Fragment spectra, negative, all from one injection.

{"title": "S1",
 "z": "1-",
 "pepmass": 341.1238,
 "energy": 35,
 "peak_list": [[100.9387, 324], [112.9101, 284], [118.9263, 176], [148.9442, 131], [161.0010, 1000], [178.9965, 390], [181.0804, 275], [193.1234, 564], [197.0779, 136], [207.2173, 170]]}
Ion formula probably C16H21O8-. Possibly formed in the source. Some main peaks are unassigned, so the spectrum may be mixed. Eluted at 41.0 min.

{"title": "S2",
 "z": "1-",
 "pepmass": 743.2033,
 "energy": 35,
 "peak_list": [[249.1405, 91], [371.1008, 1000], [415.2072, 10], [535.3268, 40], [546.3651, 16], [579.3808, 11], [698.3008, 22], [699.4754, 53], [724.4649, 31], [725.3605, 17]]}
Ion formula probably C32H39O20-. Eluted at 41.1 min.

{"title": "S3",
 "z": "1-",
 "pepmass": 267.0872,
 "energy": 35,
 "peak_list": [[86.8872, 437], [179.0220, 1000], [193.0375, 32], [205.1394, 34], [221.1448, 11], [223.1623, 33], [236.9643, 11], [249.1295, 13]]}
Ion formula probably C13H15O6-. Some main peaks are unassigned, so the spectrum may be mixed. Eluted at 40.9 min.

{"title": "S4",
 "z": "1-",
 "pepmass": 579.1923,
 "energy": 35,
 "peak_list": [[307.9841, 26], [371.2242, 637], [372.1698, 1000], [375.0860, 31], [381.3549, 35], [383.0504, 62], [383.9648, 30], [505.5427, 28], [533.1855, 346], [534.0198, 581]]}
Ion formula probably C24H35O16-. A better scan would help confirm this. Eluted at 41.1 min.

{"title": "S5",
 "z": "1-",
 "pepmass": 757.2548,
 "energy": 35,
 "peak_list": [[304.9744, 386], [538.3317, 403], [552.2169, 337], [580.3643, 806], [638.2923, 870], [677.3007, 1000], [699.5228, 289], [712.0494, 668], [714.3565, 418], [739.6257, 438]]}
Ion formula probably C34H45O19-. A better scan would help confirm this. Some main peaks are unassigned, so the spectrum may be mixed. Eluted at 40.9 min.

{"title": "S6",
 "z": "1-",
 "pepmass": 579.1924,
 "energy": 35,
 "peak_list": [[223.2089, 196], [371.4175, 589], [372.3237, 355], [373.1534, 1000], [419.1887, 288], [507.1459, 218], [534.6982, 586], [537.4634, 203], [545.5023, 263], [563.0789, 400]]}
Ion formula probably C24H35O16-. Some main peaks are unassigned, so the spectrum may be mixed. Eluted at 41.2 min.

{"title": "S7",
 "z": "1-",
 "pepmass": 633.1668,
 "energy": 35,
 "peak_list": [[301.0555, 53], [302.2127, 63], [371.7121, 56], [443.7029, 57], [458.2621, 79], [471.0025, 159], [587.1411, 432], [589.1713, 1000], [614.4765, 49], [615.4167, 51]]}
Ion formula probably C26H33O18-. Eluted at 41.2 min.

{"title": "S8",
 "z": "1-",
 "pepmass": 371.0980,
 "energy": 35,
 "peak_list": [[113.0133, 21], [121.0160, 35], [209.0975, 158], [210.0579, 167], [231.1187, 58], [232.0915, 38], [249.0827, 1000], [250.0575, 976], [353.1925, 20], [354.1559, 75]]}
Ion formula probably C16H19O10-. A better scan would help confirm this. Eluted at 41.0 min.

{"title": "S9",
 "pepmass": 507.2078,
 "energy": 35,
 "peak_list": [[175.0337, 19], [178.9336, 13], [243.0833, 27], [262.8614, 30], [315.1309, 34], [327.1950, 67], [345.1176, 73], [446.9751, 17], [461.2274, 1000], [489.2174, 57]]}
Ion formula C22H35O13-; adduct and structure open. A better scan would help confirm this. Some main peaks are unassigned, so the spectrum may be mixed. Eluted at 41.0 min.

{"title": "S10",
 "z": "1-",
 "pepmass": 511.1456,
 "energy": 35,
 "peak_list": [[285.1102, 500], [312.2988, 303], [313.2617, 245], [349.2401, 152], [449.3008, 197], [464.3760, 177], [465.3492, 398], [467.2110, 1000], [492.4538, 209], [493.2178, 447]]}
Ion formula probably C23H27O13-. Some main peaks are unassigned, so the spectrum may be mixed. Eluted at 41.0 min.

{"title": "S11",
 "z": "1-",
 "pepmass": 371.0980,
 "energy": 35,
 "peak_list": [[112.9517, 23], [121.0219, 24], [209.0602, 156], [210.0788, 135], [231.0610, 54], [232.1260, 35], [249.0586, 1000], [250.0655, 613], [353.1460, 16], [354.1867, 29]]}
Ion formula probably C16H19O10-. A better scan would help confirm this. Some main peaks are unassigned, so the spectrum may be mixed. Eluted at 41.1 min.

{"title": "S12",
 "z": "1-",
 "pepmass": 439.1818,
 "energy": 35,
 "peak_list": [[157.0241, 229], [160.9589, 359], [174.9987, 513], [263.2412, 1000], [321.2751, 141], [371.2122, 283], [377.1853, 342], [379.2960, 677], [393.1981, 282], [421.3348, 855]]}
Ion formula probably C18H31O12-. A better scan would help confirm this. Some main peaks are unassigned, so the spectrum may be mixed. Eluted at 41.0 min.

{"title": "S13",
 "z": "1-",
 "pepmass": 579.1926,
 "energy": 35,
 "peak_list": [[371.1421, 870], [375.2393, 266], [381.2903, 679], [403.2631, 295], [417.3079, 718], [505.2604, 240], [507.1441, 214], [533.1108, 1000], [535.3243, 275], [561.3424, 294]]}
Ion formula probably C24H35O16-. Some main peaks are unassigned, so the spectrum may be mixed. Eluted at 41.4 min.

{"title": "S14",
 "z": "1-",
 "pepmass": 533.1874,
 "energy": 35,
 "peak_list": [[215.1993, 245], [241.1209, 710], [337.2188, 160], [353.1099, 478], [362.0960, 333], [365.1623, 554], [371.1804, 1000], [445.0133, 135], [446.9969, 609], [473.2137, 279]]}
Ion formula probably C23H33O14-. This ion alone may not settle the call. Some main peaks are unassigned, so the spectrum may be mixed. Eluted at 41.2 min.

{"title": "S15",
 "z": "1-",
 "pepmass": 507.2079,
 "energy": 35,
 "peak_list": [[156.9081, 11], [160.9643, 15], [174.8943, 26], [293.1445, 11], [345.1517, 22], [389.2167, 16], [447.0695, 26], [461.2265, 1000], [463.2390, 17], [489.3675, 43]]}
Ion formula probably C22H35O13-. A better scan would help confirm this. Some main peaks are unassigned, so the spectrum may be mixed. Eluted at 41.4 min.

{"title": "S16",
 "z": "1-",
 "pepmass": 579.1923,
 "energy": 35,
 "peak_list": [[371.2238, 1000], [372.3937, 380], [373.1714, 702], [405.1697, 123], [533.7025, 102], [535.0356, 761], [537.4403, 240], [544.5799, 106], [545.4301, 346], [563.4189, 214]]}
Ion formula probably C24H35O16-. Some main peaks are unassigned, so the spectrum may be mixed. Eluted at 41.1 min.

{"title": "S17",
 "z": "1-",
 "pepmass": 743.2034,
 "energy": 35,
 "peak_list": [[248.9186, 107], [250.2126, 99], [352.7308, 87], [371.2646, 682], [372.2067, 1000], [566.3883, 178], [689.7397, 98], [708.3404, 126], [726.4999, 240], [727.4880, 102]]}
Ion formula probably C32H39O20-. A better scan would help confirm this. Some main peaks are unassigned, so the spectrum may be mixed. Eluted at 41.3 min.

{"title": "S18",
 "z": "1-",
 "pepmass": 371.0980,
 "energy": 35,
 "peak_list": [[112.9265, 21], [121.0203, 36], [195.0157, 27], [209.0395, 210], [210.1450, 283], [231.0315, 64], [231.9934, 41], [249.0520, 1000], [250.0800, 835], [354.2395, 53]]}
Ion formula probably C16H19O10-. A better scan would help confirm this. Some main peaks are unassigned, so the spectrum may be mixed. Eluted at 41.1 min.

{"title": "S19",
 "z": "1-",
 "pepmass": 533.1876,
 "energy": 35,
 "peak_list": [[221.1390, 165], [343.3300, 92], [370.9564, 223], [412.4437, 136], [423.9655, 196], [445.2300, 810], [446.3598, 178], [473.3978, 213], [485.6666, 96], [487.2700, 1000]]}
Ion formula probably C23H33O14-. This ion alone may not settle the call. Some main peaks are unassigned, so the spectrum may be mixed. Eluted at 41.2 min.

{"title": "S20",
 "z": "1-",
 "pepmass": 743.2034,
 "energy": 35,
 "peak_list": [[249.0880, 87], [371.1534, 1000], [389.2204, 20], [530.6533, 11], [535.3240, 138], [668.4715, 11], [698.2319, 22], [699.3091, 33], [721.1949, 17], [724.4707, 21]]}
Ion formula probably C32H39O20-. A better scan would help confirm this. Eluted at 41.1 min.

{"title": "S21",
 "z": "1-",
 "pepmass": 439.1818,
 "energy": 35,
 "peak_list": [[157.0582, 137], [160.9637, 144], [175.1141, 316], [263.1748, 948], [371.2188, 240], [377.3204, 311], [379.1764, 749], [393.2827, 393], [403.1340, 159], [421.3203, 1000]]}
Ion formula probably C18H31O12-. A better scan would help confirm this. Some main peaks are unassigned, so the spectrum may be mixed. Eluted at 40.9 min.

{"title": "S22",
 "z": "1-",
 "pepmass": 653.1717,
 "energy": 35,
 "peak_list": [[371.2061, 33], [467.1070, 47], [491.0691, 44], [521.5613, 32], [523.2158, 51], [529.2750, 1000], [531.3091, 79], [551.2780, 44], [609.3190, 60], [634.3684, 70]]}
Ion formula probably C29H33O17-. Some main peaks are unassigned, so the spectrum may be mixed. Eluted at 41.4 min.

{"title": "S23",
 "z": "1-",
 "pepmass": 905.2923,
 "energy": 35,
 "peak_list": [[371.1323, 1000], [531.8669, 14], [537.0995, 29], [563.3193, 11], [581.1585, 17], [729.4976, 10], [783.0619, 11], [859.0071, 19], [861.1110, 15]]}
Ion formula probably C39H53O24-. Eluted at 41.1 min.

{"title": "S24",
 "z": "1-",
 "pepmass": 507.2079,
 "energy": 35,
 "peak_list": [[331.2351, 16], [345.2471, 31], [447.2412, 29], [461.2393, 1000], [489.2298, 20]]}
Ion formula probably C22H35O13-. A better scan would help confirm this. Some main peaks are unassigned, so the spectrum may be mixed. Eluted at 41.4 min.

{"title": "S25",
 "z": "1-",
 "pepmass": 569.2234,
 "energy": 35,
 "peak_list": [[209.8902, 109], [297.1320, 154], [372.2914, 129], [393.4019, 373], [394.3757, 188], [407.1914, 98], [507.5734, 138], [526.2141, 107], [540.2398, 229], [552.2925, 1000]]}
Ion formula probably C27H37O13-. Some main peaks are unassigned, so the spectrum may be mixed. Eluted at 41.4 min.

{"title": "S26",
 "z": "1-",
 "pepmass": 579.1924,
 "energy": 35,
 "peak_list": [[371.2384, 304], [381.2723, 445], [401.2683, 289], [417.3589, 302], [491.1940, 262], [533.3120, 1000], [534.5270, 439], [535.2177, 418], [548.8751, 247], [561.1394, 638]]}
Ion formula probably C24H35O16-. A better scan would help confirm this. Some main peaks are unassigned, so the spectrum may be mixed. Eluted at 41.5 min.

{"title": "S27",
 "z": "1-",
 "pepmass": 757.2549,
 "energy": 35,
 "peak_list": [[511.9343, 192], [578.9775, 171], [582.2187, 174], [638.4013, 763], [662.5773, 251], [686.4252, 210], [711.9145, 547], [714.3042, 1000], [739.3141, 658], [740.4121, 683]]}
Ion formula probably C34H45O19-. Some main peaks are unassigned, so the spectrum may be mixed. Eluted at 40.9 min.

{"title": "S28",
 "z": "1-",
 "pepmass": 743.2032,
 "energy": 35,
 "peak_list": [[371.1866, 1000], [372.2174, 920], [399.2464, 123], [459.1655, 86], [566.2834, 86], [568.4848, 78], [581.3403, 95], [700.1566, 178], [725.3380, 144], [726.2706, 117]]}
Ion formula probably C32H39O20-. Eluted at 41.3 min.

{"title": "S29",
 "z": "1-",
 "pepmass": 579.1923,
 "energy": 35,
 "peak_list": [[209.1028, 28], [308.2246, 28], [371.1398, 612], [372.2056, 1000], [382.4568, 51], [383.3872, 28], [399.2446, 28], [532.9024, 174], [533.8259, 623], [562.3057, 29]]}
Ion formula probably C24H35O16-. A better scan would help confirm this. Some main peaks are unassigned, so the spectrum may be mixed. Eluted at 41.1 min.

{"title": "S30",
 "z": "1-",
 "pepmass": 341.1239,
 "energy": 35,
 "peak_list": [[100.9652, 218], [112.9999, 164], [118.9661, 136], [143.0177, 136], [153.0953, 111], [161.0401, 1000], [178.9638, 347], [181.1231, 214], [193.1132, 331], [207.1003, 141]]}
Ion formula probably C16H21O8-. Some main peaks are unassigned, so the spectrum may be mixed. Eluted at 40.9 min.

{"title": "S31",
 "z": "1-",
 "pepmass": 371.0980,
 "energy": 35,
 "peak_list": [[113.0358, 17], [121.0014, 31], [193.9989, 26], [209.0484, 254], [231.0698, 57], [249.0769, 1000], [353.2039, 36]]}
Ion formula probably C16H19O10-. A better scan would help confirm this. Estimated probability 0.76. Eluted at 41.1 min.
Peak assignments: 249.0769: C13H13O5-

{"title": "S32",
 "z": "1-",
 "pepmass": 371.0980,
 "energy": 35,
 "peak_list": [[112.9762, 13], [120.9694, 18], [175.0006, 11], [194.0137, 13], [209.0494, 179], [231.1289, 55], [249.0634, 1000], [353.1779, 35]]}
Ion formula probably C16H19O10-. A better scan would help confirm this. Eluted at 41.0 min.

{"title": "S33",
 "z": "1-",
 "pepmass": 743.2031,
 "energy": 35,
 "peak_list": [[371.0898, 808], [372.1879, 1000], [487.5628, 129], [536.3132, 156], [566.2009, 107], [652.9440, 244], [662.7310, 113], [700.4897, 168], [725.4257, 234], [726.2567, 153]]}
Ion formula probably C32H39O20-. Eluted at 41.2 min.

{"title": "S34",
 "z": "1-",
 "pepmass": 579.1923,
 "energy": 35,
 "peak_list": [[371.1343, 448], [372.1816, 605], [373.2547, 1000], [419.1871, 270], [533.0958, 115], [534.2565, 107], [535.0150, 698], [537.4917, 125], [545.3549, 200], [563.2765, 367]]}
Ion formula probably C24H35O16-. A better scan would help confirm this. Some main peaks are unassigned, so the spectrum may be mixed. Eluted at 41.2 min.

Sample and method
Listed for the study as a whole: Petroselinum crispum, blank sample
Acquired on: LTQ-FT (Thermo Fisher Scientific)
Sample metadata: tissue: root; organism: Petroselinum crispum; cultivar: Paramount; treatment: cultivation shelf grown, 34S labeled
Data set: LC-MS analysis of parsley
